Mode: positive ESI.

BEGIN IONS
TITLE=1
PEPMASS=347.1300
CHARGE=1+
55.938 36
89.037 42
118.035 35
185.078 226 C7H14NaO4+
195.200 42
203.053 87 C6H12NaO6+
238.852 48
246.011 41
257.291 44
284.140 43
301.126 292 C12H22NaO7+ loss of CH2O2
347.131 999 C13H24NaO9+ (precursor)
END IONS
Ion C13H24NaO9+, likely [M+Na]+ of C13H24O9; structure open. This scan alone may not settle the call. Confidence 0.80. It comes off at 0.9 min.

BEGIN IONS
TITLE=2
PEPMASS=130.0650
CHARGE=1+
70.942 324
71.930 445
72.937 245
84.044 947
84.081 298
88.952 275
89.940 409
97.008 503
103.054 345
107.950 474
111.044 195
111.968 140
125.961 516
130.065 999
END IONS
Ion formula probably C9H8N+. Possibly formed in the source. Some main peaks are unassigned, so the spectrum may be mixed. It comes off at 0.9 min.

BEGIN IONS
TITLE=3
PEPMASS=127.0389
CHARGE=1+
53.039 75 C4H5+ loss of C2H2O3
67.018 40 C4H3O+ loss of C2H4O2
69.034 75 C4H5O+ loss of C2H2O2
71.049 77 C4H7O+ loss of C2O2
71.952 47
81.034 256 C5H5O+ loss of CH2O2
81.070 86
82.065 80
84.960 578
99.044 111 C5H7O2+ loss of CO
102.970 81
109.028 433 C6H5O2+ loss of H2O
109.065 52
127.039 999 C6H7O3+ (precursor)
END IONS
Ion formula C6H7O3+; adduct and structure open. Confidence 1.00. It comes off at 0.9 min.

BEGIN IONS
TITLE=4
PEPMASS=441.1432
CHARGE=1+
85.028 89 C4H5O2+
93.057 55
94.065 295 C6H8N+
105.991 44
106.065 80 C7H8N+
108.044 518 C6H6NO+
124.039 77 C6H6NO2+
124.087 579 C6H10N3+
156.011 117 C6H6NO2S+
204.044 999
262.746 54
318.062 69
321.102 102 C14H17N4O3S+
441.144 912 C18H25N4O7S+ (precursor)
END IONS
Likely Cc1cc(C)nc(NS(=O)(=O)c2ccc(NC3OC(CO)C(O)C(O)C3O)cc2)n1 (C18H24N4O7S, [M+H]+). Confidence 0.71. It comes off at 0.9 min.
Chance of each structure for C18H24N4O7S [M+H]+: Cc1cc(C)nc(NS(=O)(=O)c2ccc(NC3OC(CO)C(O)C(O)C3O)cc2)n1: 71%; none of these: 29%

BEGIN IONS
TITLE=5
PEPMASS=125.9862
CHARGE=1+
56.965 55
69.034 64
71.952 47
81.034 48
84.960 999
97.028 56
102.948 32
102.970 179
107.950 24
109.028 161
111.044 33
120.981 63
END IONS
Reads as calcium adduct ion (CaC3H4NO2+). Confidence 0.65. It comes off at 1.0 min.

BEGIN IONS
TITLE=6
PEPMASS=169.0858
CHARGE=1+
79.054 144 C6H7+ loss of C3H6O3
81.070 170 C6H9+ loss of C3H4O3
95.049 103 C6H7O+ loss of C3H6O2
109.065 455 C7H9O+ loss of C2H4O2
110.060 92
111.044 356 C6H7O2+ loss of C3H6O
111.080 220 C7H11O+ loss of C2H2O2
125.060 127 C7H9O2+ loss of C2H4O
127.075 313 C7H11O2+ loss of C2H2O
128.951 543
141.054 247 C7H9O3+ loss of C2H4
141.091 999 C8H13O2+ loss of CO
146.961 387
169.086 198 C9H13O3+ (precursor)
END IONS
Ion C9H13O3+, likely [M+H]+ of C9H12O3; structure open. Confidence 0.82. It comes off at 1.0 min.
Chance of each structure for C9H12O3 [M+H]+: 3,4-dimethoxycyclohexa-1,3-diene-1-carbaldehyde, COC1=C(OC)CCC(C=O)=C1: 7%; 4,4-dimethoxycyclohexa-1,5-diene-1-carbaldehyde, COC1(OC)C=CC(C=O)=CC1: 5%; 2,4-dimethoxycyclohexa-1,3-diene-1-carbaldehyde, COC1=CC(OC)=C(C=O)CC1: 4%; none of these: 84%

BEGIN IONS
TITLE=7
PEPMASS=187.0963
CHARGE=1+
67.054 52 C5H7+
95.049 79 C6H7O+ loss of C3H8O3
96.057 53
109.065 234 C7H9O+ loss of C2H6O3
111.080 76 C7H11O+ loss of C2H4O3
118.065 247
127.075 348 C7H11O2+ loss of C2H4O2
141.091 805 C8H13O2+ loss of CH2O2
144.081 205
146.060 999
155.070 173 C8H11O3+ loss of CH4O
169.086 340 C9H13O3+ loss of H2O
170.059 75
187.097 59 C9H15O4+ (precursor)
END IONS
Ion formula probably C9H15O4+. Confidence 0.51. It comes off at 1.0 min.

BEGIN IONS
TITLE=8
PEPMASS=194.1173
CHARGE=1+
58.066 202 C3H8N+
105.070 16
107.049 56 C7H7O+ loss of C4H9NO
133.065 20
134.023 19
135.044 613 C8H7O2+ loss of C3H9N
161.060 15
166.050 15
177.054 15
194.117 999 C11H16NO2+ (precursor)
END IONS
Tentatively (4-carboxyphenyl)methyl-trimethylazanium, C[N+](C)(C)Cc1ccc(C(=O)O)cc1 or a related isomer (C11H16NO2, [M]+). Confidence 0.52. It comes off at 1.1 min.
Chance of each structure for C11H16NO2 [M]+: (4-carboxyphenyl)methyl-trimethylazanium, C[N+](C)(C)Cc1ccc(C(=O)O)cc1: 49%; (3-carboxyphenyl)methyl-trimethylazanium, C[N+](C)(C)Cc1cccc(C(=O)O)c1: 6%; none of these: 45%

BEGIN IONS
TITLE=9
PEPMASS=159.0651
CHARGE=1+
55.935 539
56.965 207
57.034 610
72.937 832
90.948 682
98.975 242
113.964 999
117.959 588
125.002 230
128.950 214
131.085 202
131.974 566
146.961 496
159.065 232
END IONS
Ion formula probably C7H11O4+. This spectrum alone may not be enough to confirm it. Some main peaks are unassigned, so the spectrum may be mixed. It comes off at 1.1 min.

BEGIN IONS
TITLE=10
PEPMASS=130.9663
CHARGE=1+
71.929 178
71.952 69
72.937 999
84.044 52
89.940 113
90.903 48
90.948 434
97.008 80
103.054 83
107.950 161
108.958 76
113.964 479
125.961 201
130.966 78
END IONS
Reads as inorganic or metal-containing ion. Confidence 0.80. It comes off at 1.1 min.

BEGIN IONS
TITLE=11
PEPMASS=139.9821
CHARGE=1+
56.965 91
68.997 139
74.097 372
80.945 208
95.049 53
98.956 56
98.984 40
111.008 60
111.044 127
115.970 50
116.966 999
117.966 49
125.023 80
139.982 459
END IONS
Reads as inorganic or metal-containing ion. This scan alone may not settle the call. Confidence 0.78. It comes off at 1.1 min.

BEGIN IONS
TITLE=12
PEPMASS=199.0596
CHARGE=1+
74.097 467
90.106 33
95.049 199 C6H7O+
100.076 192
123.044 65 C7H7O2+ loss of C2H4O3
140.047 999 C7H8O3+•
155.070 164 C8H11O3+ loss of CO2
176.980 43
181.049 63 C9H9O4+ loss of H2O
END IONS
Tentatively Syringic acid, COc1cc(C(=O)O)cc(OC)c1O (C9H10O5, [M+H]+). Likely class: Benzene and substituted derivatives. Confidence 0.58. It comes off at 1.3 min.
Chance of each structure for C9H10O5 [M+H]+: Syringic acid, COc1cc(C(=O)O)cc(OC)c1O: 58%; 3-Hydroxy-4,5-dimethoxybenzoic acid, COc1cc(C(=O)O)cc(O)c1OC: 5%; none of these: 37%

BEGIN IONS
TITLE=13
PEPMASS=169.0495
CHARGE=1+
79.054 62 C6H7+ loss of C2H2O4
81.070 46 C6H9+ loss of C2O4
95.049 48 C6H7O+ loss of C2H2O3
109.065 217
111.008 54 C5H3O3+ loss of C3H6O
111.080 94
123.044 67 C7H7O2+ loss of CH2O2
126.031 138 C6H6O3+•
128.951 159
137.060 64
141.054 999 C7H9O3+ loss of CO
141.091 468
146.961 130
169.049 846 C8H9O4+ (precursor)
END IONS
Ion C8H9O4+, likely [M+H]+ of C8H8O4; structure open. Confidence 0.89. It comes off at 1.3 min.
Chance of each structure for C8H8O4 [M+H]+: 2,6-Dimethoxyquinone, COC1=CC(=O)C=C(OC)C1=O: 13%; 3-methoxy-6-methylcyclohex-5-ene-1,2,4-trione, COC1C(=O)C=C(C)C(=O)C1=O: 11%; (2,5-dihydroxy-4-methylphenyl) formate, Cc1cc(O)c(OC=O)cc1O: 10%; none of these: 66%

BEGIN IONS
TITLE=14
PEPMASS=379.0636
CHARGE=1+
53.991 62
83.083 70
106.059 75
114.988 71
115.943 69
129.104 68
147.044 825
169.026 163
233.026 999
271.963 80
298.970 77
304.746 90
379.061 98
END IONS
Candidate ion formulas, none certain: C15H16NaO10+ (49% of fragment height). It comes off at 1.3 min.

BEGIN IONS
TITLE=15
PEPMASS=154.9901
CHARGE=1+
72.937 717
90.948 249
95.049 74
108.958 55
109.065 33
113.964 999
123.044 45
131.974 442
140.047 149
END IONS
Reads as inorganic or metal-containing ion. Confidence 0.80. It comes off at 1.3 min.

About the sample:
Source given for the study: C57BL/6N
Mass spectrometer: Q Exactive
Latitude and longitude as deposited: 42.06 N, 87.67 W
Material: rodent bedding
Method: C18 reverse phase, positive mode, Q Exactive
Extract: methanol-water (1:1)
Time: pre sleep deprivation
Dataset: ONR Primary - Stool
Repository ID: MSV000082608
